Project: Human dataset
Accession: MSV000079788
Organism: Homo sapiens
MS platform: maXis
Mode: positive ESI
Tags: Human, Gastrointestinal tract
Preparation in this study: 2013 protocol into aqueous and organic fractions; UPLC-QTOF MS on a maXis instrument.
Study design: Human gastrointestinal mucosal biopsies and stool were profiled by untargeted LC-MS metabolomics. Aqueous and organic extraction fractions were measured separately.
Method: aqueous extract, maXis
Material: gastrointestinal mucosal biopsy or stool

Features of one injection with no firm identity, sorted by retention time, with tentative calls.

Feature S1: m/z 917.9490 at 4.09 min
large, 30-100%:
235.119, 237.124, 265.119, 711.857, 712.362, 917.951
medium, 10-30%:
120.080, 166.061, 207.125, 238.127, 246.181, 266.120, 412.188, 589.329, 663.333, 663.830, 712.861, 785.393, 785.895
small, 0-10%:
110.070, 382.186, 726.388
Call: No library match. No formula scored well. Low-mass fragments fit 120.080 C8H10N+, 110.070 C5H8N3+.

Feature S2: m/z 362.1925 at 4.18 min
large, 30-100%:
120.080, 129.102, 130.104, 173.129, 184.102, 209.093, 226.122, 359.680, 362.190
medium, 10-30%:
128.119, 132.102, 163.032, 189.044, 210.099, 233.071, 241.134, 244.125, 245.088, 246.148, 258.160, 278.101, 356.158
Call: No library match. No formula scored well. Low-mass fragments fit 132.102 C6H14NO2+, 120.080 C8H10N+.

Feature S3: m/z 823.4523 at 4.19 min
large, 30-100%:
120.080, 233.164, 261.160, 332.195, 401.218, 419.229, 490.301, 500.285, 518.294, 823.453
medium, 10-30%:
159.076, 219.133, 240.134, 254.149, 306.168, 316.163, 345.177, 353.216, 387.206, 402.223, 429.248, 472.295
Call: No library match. No formula scored well. Low-mass fragments fit 159.076 C6H11N2O3+, 120.080 C8H10N+.
